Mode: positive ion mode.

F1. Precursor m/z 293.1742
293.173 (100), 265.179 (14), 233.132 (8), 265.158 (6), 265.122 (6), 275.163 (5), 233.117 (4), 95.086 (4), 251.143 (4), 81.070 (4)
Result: Precursor loses H2O to 275.163, CO to 265.179. Small ions: 95.086 C7H11+, 81.070 C6H9+. Eluted at 686 s.

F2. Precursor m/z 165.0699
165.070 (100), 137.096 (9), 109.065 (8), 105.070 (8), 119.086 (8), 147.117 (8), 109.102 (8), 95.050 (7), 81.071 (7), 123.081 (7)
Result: Not annotated. Eluted at 687 s.

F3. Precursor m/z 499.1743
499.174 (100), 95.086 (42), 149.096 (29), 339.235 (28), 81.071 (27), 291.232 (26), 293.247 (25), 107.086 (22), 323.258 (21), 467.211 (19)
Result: Small ions: 149.096 C10H13O+, 107.086 C8H11+, 95.086 C7H11+, 81.071 C6H9+. Eluted at 689 s.

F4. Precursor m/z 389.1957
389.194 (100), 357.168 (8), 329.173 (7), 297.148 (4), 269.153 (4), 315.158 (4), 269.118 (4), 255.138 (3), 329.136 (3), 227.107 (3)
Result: No annotation. Eluted at 689 s.

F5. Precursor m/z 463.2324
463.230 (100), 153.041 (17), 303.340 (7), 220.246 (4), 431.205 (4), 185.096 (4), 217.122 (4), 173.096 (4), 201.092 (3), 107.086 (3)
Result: Small ions: 107.086 C8H11+. Eluted at 691 s.

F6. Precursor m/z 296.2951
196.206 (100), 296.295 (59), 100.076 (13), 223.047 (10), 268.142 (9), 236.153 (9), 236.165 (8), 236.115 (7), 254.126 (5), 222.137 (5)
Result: Best ion formula, uncertain: C19H38NO+. Confidence 0.88. Eluted at 691 s.
Peak formulas, by exact mass: 296.295 = C19H38NO+ (precursor); 196.206 = C13H26N+; 100.076 = C5H10NO+

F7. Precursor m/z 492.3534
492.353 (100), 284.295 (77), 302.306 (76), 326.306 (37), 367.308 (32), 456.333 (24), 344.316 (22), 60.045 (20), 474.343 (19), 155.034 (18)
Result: C25H50NO8+; most likely C25H49NO8 as [M+H]+. No structure assigned. Confidence 0.84. Eluted at 692 s.
Peak formulas, by exact mass: 492.353 = C25H50NO8+ (precursor); 474.343 = C25H48NO7+; 456.333 = C25H46NO6+; 344.316 = C20H42NO3+; 326.306 = C20H40NO2+; 302.306 = C18H40NO2+; 284.295 = C18H38NO+; 155.034 = C7H7O4+; 60.045 = C2H6NO+

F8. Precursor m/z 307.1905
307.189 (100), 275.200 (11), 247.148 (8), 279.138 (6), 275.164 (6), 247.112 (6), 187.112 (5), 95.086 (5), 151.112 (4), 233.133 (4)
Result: Precursor loses CH4O to 275.164. Small ions: 151.112 C10H15O+, 95.086 C7H11+. Eluted at 693 s.

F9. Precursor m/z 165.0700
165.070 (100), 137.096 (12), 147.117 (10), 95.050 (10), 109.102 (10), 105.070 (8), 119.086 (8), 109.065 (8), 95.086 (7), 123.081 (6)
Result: No confident match or formula. Eluted at 694 s.

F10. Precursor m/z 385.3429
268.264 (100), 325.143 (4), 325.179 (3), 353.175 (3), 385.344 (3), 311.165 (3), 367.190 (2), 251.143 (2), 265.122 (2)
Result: Tentative formulas, best first: C22H45N2O3+ (score 0.23, explains 31%). Eluted at 694 s.

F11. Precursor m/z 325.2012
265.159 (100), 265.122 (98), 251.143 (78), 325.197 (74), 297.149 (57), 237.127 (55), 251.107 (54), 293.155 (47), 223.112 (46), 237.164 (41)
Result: Reads as calcium adduct ion (CaC13H32N3O2Na+). Confidence 0.64. Eluted at 694 s.

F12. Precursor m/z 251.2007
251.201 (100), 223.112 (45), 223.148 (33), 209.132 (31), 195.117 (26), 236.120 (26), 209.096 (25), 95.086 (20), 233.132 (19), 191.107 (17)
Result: Best ion formula, uncertain: C16H27O2+. Eluted at 697 s.

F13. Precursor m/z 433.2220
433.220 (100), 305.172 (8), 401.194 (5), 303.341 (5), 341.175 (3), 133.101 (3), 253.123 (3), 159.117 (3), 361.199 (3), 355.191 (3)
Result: Small ions: 159.117 C12H15+, 133.101 C10H13+. Eluted at 698 s.

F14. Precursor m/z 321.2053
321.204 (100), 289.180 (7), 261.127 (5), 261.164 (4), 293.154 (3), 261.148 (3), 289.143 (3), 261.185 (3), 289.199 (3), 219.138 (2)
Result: Precursor loses CH4O to 289.180, C2H4O2 to 261.185. Eluted at 700 s.

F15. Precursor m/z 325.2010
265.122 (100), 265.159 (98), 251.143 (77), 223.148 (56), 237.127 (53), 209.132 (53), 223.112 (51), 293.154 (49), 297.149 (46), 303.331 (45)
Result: Reads as calcium adduct ion (CaC13H32N3O2Na+). Confidence 0.64. Eluted at 700 s.

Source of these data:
Listed for the study as a whole: Synechococcus, environmental samples
Mass spectrometer: Orbitrap QExactive HF
Preparation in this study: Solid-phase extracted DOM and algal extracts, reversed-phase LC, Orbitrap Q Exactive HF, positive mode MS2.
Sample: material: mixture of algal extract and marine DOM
Dataset: DOM Interlab-LCMS 2021 - lab15
Accession: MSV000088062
